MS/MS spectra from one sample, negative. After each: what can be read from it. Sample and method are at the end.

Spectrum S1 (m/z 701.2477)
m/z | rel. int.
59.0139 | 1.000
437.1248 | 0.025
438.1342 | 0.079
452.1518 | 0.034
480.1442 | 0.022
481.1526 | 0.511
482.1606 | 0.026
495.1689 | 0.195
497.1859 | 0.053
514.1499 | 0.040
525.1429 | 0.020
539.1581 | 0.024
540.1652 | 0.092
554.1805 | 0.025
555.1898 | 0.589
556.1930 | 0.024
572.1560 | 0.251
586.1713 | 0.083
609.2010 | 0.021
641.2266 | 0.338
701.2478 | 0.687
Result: Neutral losses: C2H4O2 to 641.2266, C6H10O4 to 555.1898. Formula candidates: C33H38FN4O12- 0.81. Top candidate: [M-H]- of C33H39FN4O12. Assuming C33H38FN4O12-: assigned ions: 641.2266 C31H34FN4O10-, 572.1560 C31H26NO10-, 540.1652 C23H27FN3O11-, 497.1859 C25H26FN4O6-, 59.0139 C2H3O2-. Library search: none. Collision energy 27.5.

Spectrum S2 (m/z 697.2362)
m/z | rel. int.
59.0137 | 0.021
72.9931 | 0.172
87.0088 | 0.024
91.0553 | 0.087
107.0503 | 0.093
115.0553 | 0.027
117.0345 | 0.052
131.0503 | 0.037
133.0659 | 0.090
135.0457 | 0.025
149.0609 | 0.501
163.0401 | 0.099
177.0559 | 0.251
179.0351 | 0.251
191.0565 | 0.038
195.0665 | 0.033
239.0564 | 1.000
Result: Formula candidates: C32H41O17- 0.64; C43H38O7P- 0.14. Top candidate: [M-H]- of C32H42O17. Assuming C32H41O17-: peaks explained: 239.0564 C11H11O6-, 179.0351 C9H7O4-, 177.0559 C10H9O3-, 163.0401 C9H7O3-, 149.0609 C9H9O2-, 133.0659 C9H9O-, 117.0345 C8H5O-, 107.0503 C7H7O-, 91.0553 C7H7-, 72.9931 C2HO3-. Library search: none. Collision energy 27.5.

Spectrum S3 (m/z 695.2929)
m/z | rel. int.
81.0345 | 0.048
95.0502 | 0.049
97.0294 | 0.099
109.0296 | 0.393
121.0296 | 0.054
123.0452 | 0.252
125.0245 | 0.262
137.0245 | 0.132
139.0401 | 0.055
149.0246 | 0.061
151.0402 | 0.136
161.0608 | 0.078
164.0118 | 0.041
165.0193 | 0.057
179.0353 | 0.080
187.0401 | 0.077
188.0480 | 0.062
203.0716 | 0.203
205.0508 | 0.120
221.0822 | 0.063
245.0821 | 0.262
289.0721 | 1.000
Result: Formula candidates: C34H47O15- 0.80. Top candidate: [M-H]- of C34H48O15. Assuming C34H47O15-: peaks explained: 289.0721 C15H13O6-, 245.0821 C14H13O4-, 221.0822 C12H13O4-, 205.0508 C11H9O4-, 203.0716 C12H11O3-, 187.0401 C11H7O3-, 179.0353 C9H7O4-, 165.0193 C8H5O4-, 161.0608 C10H9O2-, 151.0402 C8H7O3-, 149.0246 C8H5O3-, 139.0401 C7H7O3-, 137.0245 C7H5O3-, 125.0245 C6H5O3-, 123.0452 C7H7O2-, 121.0296 C7H5O2-, 109.0296 C6H5O2-, 97.0294 C5H5O2-, 95.0502 C6H7O-, 81.0345 C5H5O-. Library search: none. Collision energy 27.5.

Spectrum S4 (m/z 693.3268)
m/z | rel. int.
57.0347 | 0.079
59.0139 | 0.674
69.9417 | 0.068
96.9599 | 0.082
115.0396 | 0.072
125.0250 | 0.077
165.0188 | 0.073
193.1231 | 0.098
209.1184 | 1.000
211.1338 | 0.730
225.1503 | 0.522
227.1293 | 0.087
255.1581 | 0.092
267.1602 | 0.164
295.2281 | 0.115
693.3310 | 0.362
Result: By mass alone: 125.0250 C6H5O3-, 59.0139 C2H3O2-, 57.0347 C3H5O-. No formula scored well. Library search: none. Collision energy 27.5.

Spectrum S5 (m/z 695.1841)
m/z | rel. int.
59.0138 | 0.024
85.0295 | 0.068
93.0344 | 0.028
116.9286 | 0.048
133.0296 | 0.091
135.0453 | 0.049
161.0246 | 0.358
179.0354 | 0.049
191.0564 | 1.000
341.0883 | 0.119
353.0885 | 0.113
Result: C31H35O18-; most likely C31H36O18 as [M-H]-. No structure assigned. Collision energy 27.5.
Peaks: 85.0295: C4H5O2- | 133.0296: C8H5O2- | 135.0453: C8H7O2- | 161.0246: C9H5O3- | 179.0354: C9H7O4- | 191.0564: C7H11O6- | 341.0883: C15H17O9- | 353.0885: C16H17O9-

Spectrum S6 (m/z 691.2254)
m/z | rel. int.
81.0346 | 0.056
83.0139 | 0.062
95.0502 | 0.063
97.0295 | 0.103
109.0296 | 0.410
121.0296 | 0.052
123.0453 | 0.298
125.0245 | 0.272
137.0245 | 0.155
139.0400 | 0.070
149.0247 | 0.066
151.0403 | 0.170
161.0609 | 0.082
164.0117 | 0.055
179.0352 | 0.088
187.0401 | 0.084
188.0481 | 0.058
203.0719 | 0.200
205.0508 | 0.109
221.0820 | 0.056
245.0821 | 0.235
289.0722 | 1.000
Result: Formula candidates: C33H39O16- 0.71. Top candidate: [M-H]- of C33H40O16. Assuming C33H39O16-: peaks explained: 289.0722 C15H13O6-, 245.0821 C14H13O4-, 221.0820 C12H13O4-, 205.0508 C11H9O4-, 203.0719 C12H11O3-, 187.0401 C11H7O3-, 179.0352 C9H7O4-, 161.0609 C10H9O2-, 151.0403 C8H7O3-, 149.0247 C8H5O3-, 139.0400 C7H7O3-, 137.0245 C7H5O3-, 125.0245 C6H5O3-, 123.0453 C7H7O2-, 121.0296 C7H5O2-, 109.0296 C6H5O2-, 97.0295 C5H5O2-, 95.0502 C6H7O-, 83.0139 C4H3O2-, 81.0346 C5H5O-. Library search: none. Collision energy 27.5.

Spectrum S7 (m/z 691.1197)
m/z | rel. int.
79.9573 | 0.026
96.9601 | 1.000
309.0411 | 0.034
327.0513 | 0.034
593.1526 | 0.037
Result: Formula candidates: C27H31O19S- 0.22. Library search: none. Collision energy 27.5.

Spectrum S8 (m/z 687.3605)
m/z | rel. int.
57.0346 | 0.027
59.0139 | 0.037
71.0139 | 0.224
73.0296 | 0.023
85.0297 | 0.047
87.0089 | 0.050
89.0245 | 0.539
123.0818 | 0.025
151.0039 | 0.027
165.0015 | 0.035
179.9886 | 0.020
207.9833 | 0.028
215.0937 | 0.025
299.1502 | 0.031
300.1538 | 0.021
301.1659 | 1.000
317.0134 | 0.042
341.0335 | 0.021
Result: Ion formula probably C34H55O14-. Collision energy 27.5.
Peaks: 71.0139: C3H3O2- | 85.0297: C4H5O2- | 87.0089: C3H3O3- | 89.0245: C3H5O3- | 301.1659: C15H25O6-

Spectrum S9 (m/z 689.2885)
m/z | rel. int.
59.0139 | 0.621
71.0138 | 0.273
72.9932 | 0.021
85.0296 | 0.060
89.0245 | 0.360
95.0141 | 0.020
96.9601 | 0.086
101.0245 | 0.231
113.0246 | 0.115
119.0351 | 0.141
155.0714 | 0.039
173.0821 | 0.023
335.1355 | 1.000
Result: Formula candidates: C28H49O19- 0.69; C29H45N4O15- 0.25. Assuming C28H49O19-: fragment formulas: 335.1355 C14H23O9-, 119.0351 C4H7O4-, 113.0246 C5H5O3-, 101.0245 C4H5O3-, 89.0245 C3H5O3-, 85.0296 C4H5O2-, 71.0138 C3H3O2-, 59.0139 C2H3O2-. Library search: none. Collision energy 27.5.

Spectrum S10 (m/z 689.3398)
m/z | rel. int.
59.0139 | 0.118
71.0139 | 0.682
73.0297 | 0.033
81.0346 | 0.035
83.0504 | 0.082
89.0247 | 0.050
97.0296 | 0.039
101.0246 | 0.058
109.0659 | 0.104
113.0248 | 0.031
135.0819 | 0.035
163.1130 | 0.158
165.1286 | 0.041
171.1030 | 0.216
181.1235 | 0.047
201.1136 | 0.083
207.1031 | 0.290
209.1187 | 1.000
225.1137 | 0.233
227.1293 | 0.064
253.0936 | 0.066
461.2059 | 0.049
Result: Ion formula probably C33H53O15-. Collision energy 27.5.
Peaks: 59.0139: C2H3O2- | 71.0139: C3H3O2- | 83.0504: C5H7O- | 89.0247: C3H5O3- | 101.0246: C4H5O3- | 109.0659: C7H9O- | 163.1130: C11H15O- | 165.1286: C11H17O- | 171.1030: C9H15O3- | 181.1235: C11H17O2- | 201.1136: C10H17O4- | 207.1031: C12H15O3- | 209.1187: C12H17O3- | 225.1137: C12H17O4- | 227.1293: C12H19O4- | 253.0936: C9H17O8-

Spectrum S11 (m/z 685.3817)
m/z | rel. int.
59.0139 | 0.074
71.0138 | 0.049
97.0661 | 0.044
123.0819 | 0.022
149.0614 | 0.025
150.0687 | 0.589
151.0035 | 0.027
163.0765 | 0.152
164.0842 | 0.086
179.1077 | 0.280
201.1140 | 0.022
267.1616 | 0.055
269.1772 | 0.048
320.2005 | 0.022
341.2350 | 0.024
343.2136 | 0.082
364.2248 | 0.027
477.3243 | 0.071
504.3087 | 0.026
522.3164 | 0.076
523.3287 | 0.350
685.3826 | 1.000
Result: Ion formula probably C35H57O13-. Collision energy 27.5.
Peaks: 59.0139: C2H3O2- | 71.0138: C3H3O2- | 97.0661: C6H9O- | 149.0614: C9H9O2- | 150.0687: C9H10O2-• | 163.0765: C10H11O2- | 164.0842: C10H12O2-• | 179.1077: C11H15O2- | 267.1616: C15H23O4- | 269.1772: C15H25O4- | 341.2350: C19H33O5- | 343.2136: C18H31O6- | 477.3243: C28H45O6- | 523.3287: C29H47O8- | 685.3826: C35H57O13- precursor

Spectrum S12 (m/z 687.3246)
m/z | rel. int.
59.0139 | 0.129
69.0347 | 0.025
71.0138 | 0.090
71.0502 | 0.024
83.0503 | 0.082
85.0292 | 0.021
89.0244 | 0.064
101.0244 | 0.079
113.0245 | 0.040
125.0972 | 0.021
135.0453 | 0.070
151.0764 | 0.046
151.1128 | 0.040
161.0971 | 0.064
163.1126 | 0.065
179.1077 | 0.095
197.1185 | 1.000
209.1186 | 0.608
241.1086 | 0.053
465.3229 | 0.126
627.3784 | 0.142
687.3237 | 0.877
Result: C33H51O15-; most likely C33H52O15 as [M-H]-. No structure assigned. Collision energy 27.5.
Peaks: 59.0139: C2H3O2- | 71.0138: C3H3O2- | 83.0503: C5H7O- | 89.0244: C3H5O3- | 101.0244: C4H5O3- | 113.0245: C5H5O3- | 135.0453: C8H7O2- | 151.0764: C9H11O2- | 151.1128: C10H15O- | 161.0971: C11H13O- | 163.1126: C11H15O- | 179.1077: C11H15O2- | 197.1185: C11H17O3- | 209.1186: C12H17O3- | 241.1086: C12H17O5- | 465.3229: C27H45O6- | 687.3237: C33H51O15- precursor

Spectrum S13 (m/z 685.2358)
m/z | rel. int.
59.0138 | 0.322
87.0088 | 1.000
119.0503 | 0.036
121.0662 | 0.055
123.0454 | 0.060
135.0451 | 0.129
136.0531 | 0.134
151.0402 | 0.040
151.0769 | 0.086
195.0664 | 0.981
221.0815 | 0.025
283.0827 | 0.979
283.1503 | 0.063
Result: Ion formula probably C31H41O17-. Collision energy 27.5.
Peaks: 59.0138: C2H3O2- | 87.0088: C3H3O3- | 121.0662: C8H9O- | 123.0454: C7H7O2- | 135.0451: C8H7O2- | 136.0531: C8H8O2-• | 151.0402: C8H7O3- | 151.0769: C9H11O2- | 195.0664: C10H11O4- | 283.0827: C13H15O7- | 283.1503: C22H19-

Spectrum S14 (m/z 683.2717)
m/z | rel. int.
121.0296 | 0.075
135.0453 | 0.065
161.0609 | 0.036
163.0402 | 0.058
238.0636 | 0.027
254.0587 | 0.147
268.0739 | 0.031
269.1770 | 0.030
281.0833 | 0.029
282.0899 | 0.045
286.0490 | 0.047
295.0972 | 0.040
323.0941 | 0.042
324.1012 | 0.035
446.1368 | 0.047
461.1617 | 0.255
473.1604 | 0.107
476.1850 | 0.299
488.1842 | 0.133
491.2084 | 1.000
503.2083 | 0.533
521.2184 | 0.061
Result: Ion formula probably C36H43O13-. Collision energy 27.5.
Peaks: 121.0296: C7H5O2- | 135.0453: C8H7O2- | 163.0402: C9H7O3- | 254.0587: C15H10O4-• | 295.0972: C18H15O4- | 323.0941: C19H15O5- | 461.1617: C27H25O7- | 473.1604: C28H25O7- | 476.1850: C28H28O7-• | 488.1842: C29H28O7-• | 491.2084: C29H31O7- | 503.2083: C30H31O7- | 521.2184: C30H33O8-

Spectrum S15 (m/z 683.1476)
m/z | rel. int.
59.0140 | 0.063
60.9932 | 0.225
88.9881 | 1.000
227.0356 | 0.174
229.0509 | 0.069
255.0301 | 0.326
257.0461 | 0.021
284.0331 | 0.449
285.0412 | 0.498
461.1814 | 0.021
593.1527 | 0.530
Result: Ion formula probably C29H31O19-. Collision energy 27.5.
Peaks: 59.0140: C2H3O2- | 60.9932: CHO3- | 88.9881: C2HO4- | 227.0356: C13H7O4- | 229.0509: C13H9O4- | 284.0331: C15H8O6-• | 285.0412: C15H9O6- | 593.1527: C27H29O15- (C2H2O4 lost)

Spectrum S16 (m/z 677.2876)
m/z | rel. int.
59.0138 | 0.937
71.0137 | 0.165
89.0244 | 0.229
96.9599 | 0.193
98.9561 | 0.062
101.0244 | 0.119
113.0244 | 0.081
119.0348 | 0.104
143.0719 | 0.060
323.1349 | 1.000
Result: By mass alone: 143.0719 C7H11O3-, 113.0244 C5H5O3-, 101.0244 C4H5O3-, 89.0244 C3H5O3-, 71.0137 C3H3O2-, 59.0138 C2H3O2-. Often a marker: 89.0244 (lactate); isomers are possible. No formula scored well. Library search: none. Collision energy 27.5.

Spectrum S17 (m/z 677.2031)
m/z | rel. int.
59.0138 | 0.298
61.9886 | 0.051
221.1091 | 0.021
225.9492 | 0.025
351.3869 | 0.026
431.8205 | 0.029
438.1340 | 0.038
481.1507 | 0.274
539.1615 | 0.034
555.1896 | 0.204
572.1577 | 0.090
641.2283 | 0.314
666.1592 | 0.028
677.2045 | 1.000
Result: Neutral losses: HCl to 641.2283. By mass alone: 59.0138 C2H3O2-. No formula scored well. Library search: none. Collision energy 27.5.

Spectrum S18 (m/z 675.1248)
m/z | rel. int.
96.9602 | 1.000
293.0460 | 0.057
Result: Reads as inorganic or metal-containing ion. Collision energy 27.5.

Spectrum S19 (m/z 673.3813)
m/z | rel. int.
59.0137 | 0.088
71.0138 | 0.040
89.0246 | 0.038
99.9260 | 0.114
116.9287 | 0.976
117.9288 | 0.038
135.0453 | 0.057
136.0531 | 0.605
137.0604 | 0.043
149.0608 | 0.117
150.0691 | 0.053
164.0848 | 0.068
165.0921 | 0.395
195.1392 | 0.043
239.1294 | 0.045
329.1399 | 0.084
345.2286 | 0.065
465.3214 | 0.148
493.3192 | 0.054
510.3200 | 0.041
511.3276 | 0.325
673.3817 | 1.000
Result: Ion formula probably C34H57O13-. Collision energy 27.5.
Peaks: 59.0137: C2H3O2- | 71.0138: C3H3O2- | 135.0453: C8H7O2- | 136.0531: C8H8O2-• | 137.0604: C8H9O2- | 149.0608: C9H9O2- | 165.0921: C10H13O2- | 195.1392: C12H19O2- | 239.1294: C13H19O4- | 329.1399: C19H21O5- | 345.2286: C18H33O6- | 465.3214: C27H45O6- | 493.3192: C28H45O7- | 511.3276: C28H47O8- | 673.3817: C34H57O13- precursor

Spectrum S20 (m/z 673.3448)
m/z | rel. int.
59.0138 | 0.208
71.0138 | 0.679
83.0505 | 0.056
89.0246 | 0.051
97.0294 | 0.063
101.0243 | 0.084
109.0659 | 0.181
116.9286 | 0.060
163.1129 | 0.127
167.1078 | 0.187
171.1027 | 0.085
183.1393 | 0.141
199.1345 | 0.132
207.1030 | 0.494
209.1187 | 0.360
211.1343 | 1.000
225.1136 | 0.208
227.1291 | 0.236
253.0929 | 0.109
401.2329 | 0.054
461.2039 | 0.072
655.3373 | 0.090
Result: Tentatively the lipid MGDG 24:4;O4 (C33H54O14, [M-H]-). Collision energy 27.5.
Peaks: 59.0138: C2H3O2- | 71.0138: C3H3O2- | 83.0505: C5H7O- | 89.0246: C3H5O3- | 97.0294: C5H5O2- | 101.0243: C4H5O3- | 109.0659: C7H9O- | 163.1129: C11H15O- | 167.1078: C10H15O2- | 171.1027: C9H15O3- | 183.1393: C11H19O2- | 199.1345: C11H19O3- | 207.1030: C12H15O3- | 209.1187: C12H17O3- | 211.1343: C12H19O3- | 225.1136: C12H17O4- | 227.1291: C12H19O4- | 253.0929: C9H17O8- | 401.2329: C24H33O5- | 461.2039: C21H33O11-

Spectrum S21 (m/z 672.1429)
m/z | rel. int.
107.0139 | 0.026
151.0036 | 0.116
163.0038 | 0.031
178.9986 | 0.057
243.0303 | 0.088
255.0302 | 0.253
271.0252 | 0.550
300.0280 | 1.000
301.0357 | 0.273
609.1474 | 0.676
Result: Formula candidates: C27H30NO19- 0.75. Top candidate: [M-H]- of C27H31NO19. Assuming C27H30NO19-: main product ions: 301.0357 C15H9O7-, 243.0303 C13H7O5-. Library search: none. Collision energy 27.5.

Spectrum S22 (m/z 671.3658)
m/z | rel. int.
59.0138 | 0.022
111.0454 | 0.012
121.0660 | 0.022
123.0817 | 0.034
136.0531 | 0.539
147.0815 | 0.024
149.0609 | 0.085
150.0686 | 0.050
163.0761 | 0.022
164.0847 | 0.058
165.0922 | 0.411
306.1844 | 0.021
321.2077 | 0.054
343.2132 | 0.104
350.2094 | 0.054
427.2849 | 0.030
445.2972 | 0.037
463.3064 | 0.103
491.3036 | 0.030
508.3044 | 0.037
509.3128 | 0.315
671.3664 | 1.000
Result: Neutral losses: C6H10O5 to 509.3128. Formula candidates: C34H55O13- 0.54. Assuming C34H55O13-: main product ions: 509.3128 C28H45O8-, 491.3036 C28H43O7-, 463.3064 C27H43O6-, 445.2972 C27H41O5-, 427.2849 C27H39O4-, 343.2132 C18H31O6-, 321.2077 C19H29O4-, 165.0922 C10H13O2-, 163.0761 C10H11O2-, 149.0609 C9H9O2-, 147.0815 C10H11O-, 123.0817 C8H11O-, 121.0660 C8H9O-, 59.0138 C2H3O2-. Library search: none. Collision energy 27.5.

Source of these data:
Source given for the study: Illicium henryi
MS platform: Q Exactive
Project: Reference metabolome of Illicium henryi, several tissues, redundant spectra removed
